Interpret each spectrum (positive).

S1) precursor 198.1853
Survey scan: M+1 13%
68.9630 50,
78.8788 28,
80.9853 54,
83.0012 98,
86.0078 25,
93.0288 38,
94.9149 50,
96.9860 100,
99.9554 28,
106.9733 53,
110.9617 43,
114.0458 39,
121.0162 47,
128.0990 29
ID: Ion formula probably C12H24NO+. Much of the strong signal is not assigned to this ion. Retention 57.9 min. Collision energy 35.

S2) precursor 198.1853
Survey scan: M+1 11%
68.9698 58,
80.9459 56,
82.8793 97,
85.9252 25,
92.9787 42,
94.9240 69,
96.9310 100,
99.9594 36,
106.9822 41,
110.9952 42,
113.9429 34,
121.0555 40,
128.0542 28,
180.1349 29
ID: Ion formula probably C12H24NO+. Much of the strong signal is not assigned to this ion. Retention 58.0 min. Collision energy 35.

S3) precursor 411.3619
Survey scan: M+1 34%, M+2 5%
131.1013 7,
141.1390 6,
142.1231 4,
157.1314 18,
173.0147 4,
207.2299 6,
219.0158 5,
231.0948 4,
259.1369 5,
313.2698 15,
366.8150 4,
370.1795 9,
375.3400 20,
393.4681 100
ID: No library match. Formula: undetermined. Precursor loses 2 H2O to 375.3400. Retention 58.2 min. Collision energy 35.

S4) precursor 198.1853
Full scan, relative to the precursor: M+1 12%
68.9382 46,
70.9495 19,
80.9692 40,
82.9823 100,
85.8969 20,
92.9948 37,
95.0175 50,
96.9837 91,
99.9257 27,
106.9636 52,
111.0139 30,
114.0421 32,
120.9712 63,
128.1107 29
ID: Ion formula probably C12H24NO+. Much of the strong signal is not assigned to this ion. Retention 58.4 min. Collision energy 35.

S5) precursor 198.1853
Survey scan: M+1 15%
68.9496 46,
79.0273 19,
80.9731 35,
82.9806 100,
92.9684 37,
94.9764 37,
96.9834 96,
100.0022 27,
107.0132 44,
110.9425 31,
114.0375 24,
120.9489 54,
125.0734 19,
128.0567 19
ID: Ion formula probably C12H24NO+. Much of the strong signal is not assigned to this ion. Retention 58.5 min. Collision energy 35.

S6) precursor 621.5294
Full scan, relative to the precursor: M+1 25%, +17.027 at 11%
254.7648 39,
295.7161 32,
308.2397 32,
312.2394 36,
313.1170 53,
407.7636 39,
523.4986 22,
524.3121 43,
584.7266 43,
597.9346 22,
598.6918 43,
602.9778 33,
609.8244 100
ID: Reads as inorganic or metal-containing ion. Confidence 0.65. Retention 58.8 min. Collision energy 35.

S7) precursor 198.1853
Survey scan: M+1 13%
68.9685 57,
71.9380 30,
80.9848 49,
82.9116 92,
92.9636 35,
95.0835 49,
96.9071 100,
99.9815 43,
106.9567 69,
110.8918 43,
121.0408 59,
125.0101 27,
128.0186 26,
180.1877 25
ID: Ion formula probably C12H24NO+. Much of the strong signal is not assigned to this ion. Retention 58.9 min. Collision energy 35.

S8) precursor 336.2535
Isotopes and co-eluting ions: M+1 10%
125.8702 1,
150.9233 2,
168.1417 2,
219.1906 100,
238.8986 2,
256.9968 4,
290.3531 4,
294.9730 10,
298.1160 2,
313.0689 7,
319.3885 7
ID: Ion formula probably C20H34NO3+. Much of the strong signal is not assigned to this ion. Retention 59.2 min. Collision energy 35.

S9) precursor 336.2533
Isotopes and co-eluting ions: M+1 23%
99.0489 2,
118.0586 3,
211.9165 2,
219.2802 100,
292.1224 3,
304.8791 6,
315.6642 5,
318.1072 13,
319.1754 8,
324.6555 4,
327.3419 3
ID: Ion formula probably C20H34NO3+. Much of the strong signal is not assigned to this ion. Retention 59.3 min. Collision energy 35.

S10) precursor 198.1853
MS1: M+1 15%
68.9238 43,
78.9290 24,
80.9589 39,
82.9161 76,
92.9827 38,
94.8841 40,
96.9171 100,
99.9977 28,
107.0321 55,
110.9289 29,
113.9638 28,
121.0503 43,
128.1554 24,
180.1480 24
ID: Ion formula probably C12H24NO+. Much of the strong signal is not assigned to this ion. Retention 59.4 min. Collision energy 35.

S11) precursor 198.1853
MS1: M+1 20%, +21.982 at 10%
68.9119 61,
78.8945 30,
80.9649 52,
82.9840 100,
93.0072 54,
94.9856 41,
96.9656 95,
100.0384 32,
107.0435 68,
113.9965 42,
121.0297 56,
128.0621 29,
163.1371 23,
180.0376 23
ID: Ion formula probably C12H24NO+. Much of the strong signal is not assigned to this ion. Retention 59.5 min. Collision energy 35.

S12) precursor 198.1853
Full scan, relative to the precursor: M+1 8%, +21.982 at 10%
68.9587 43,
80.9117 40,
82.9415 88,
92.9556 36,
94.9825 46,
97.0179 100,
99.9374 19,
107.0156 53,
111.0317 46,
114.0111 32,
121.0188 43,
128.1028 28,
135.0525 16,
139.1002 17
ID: Ion formula probably C12H24NO+. Much of the strong signal is not assigned to this ion. Retention 59.9 min. Collision energy 35.

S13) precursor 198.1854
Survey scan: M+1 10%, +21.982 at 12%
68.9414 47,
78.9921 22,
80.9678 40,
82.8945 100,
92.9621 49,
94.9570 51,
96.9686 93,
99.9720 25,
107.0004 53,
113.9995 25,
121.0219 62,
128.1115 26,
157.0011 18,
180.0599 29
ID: Ion formula probably C12H24NO+. Much of the strong signal is not assigned to this ion. Retention 59.9 min. Collision energy 35.

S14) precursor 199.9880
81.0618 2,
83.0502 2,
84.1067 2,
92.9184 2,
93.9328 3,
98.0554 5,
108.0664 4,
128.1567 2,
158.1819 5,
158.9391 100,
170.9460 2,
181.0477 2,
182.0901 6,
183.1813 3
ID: Reads as inorganic or metal-containing ion. Confidence 0.80. Retention 60.1 min. Collision energy 35.

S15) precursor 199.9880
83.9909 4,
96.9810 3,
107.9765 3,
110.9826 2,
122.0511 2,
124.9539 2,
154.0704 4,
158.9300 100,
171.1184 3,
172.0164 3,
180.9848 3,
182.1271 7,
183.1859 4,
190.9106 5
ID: Reads as inorganic or metal-containing ion. This scan alone may not settle the call. Confidence 0.78. Retention 60.2 min. Collision energy 35.

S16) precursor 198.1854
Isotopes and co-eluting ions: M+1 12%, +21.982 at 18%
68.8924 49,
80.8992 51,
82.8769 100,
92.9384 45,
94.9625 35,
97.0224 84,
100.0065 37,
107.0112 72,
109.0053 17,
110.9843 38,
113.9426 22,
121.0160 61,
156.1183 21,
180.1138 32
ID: Ion formula probably C12H24NO+. Much of the strong signal is not assigned to this ion. Retention 60.4 min. Collision energy 35.

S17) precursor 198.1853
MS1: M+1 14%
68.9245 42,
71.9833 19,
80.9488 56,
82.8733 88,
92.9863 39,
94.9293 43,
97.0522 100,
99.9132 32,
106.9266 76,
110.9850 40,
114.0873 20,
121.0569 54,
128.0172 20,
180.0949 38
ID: Ion formula probably C12H24NO+. Much of the strong signal is not assigned to this ion. Retention 60.5 min. Collision energy 35.

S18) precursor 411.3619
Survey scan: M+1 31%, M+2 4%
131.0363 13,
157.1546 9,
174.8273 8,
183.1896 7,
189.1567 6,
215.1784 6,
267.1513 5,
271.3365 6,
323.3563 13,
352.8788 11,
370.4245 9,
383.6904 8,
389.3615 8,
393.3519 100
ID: Ion formula probably C29H47O+. Confidence 0.85. Retention 60.7 min. Collision energy 35.
Peak formulas, by exact mass: 393.3519 = C29H45+ loss of H2O
Chance of each structure for C29H46O [M+H]+: 4,4-Dimethylcholesta-8,14,24-trienol, CC(C)=CCCC(C)C1CC=C2C3=C(CCC21C)C1(C)CCC(O)C(C)(C)C1CC3 0.24 | something else 0.76

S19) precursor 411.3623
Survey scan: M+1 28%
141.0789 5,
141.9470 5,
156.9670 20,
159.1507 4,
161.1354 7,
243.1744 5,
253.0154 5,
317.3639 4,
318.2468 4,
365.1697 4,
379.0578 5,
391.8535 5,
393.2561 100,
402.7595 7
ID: Ion formula probably C29H47O+. This scan alone may not settle the call. Much of the strong signal is not assigned to this ion. Retention 60.8 min. Collision energy 35.

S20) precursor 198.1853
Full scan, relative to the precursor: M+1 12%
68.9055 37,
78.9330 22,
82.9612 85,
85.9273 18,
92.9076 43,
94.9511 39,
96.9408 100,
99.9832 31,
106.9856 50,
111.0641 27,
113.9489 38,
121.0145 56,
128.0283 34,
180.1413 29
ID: Ion formula probably C12H24NO+. Much of the strong signal is not assigned to this ion. Retention 60.9 min. Collision energy 35.

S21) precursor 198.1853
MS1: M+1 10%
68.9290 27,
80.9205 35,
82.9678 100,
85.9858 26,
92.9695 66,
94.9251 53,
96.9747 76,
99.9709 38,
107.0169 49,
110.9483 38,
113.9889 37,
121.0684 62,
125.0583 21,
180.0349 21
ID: Ion formula probably C12H24NO+. Much of the strong signal is not assigned to this ion. Retention 60.9 min. Collision energy 35.

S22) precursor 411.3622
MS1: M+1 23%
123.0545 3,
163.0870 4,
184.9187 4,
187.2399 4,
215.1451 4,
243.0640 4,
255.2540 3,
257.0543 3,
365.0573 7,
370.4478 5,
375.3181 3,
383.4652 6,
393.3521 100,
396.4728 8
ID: Ion formula probably C29H47O+. Confidence 0.66. Retention 61.2 min. Collision energy 35.
Peak formulas, by exact mass: 393.3521 = C29H45+ loss of H2O
Chance of each structure for C29H46O [M+H]+: 4,4-Dimethylcholesta-8,14,24-trienol, CC(C)=CCCC(C)C1CC=C2C3=C(CCC21C)C1(C)CCC(O)C(C)(C)C1CC3 0.24 | something else 0.76

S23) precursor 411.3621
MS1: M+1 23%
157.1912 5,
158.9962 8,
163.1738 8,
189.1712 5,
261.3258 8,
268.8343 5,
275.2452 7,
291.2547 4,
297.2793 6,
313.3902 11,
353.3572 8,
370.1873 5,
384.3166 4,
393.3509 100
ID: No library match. Candidate ion formulas, none certain: C29H47O+, score 0.80. Precursor loses H2O to 393.3509. Retention 61.3 min. Collision energy 35.

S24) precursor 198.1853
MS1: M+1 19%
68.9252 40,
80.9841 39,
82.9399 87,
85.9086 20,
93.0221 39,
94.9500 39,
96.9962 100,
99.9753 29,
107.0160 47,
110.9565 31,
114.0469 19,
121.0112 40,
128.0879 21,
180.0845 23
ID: Ion formula probably C12H24NO+. This scan alone may not settle the call. Much of the strong signal is not assigned to this ion. Retention 61.4 min. Collision energy 35.

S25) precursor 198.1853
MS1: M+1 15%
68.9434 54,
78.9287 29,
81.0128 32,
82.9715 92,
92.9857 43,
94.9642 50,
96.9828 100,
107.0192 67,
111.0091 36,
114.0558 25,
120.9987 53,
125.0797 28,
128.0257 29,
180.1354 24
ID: Ion formula probably C12H24NO+. Much of the strong signal is not assigned to this ion. Retention 61.5 min. Collision energy 35.

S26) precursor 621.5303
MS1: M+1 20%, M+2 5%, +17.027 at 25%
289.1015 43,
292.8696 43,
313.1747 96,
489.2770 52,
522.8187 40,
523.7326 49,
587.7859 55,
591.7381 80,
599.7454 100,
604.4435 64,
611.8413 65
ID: Reads as inorganic or metal-containing ion. Confidence 0.65. Retention 61.6 min. Collision energy 35.

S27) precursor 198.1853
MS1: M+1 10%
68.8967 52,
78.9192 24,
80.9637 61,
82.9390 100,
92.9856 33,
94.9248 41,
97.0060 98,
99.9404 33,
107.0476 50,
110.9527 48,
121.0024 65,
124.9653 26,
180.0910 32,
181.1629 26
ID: Ion formula probably C12H24NO+. Much of the strong signal is not assigned to this ion. Retention 61.8 min. Collision energy 35.

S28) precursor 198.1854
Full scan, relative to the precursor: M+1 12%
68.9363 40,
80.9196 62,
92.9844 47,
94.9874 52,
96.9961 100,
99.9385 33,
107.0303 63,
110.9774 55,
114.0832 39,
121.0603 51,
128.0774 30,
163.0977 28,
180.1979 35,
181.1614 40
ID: Ion formula probably C12H24NO+. Much of the strong signal is not assigned to this ion. Retention 61.9 min. Collision energy 35.

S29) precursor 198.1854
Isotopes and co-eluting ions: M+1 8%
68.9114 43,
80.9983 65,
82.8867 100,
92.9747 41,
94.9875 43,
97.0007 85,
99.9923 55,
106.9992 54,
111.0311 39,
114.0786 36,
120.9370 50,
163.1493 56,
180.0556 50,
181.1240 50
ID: Ion formula probably C12H24NO+. This scan alone may not settle the call. Much of the strong signal is not assigned to this ion. Retention 62.4 min. Collision energy 35.

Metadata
Instrument: LTQ-FT (Thermo Fisher Scientific)
Run details: blank or medium control
Study: LC-MS analysis of parsley
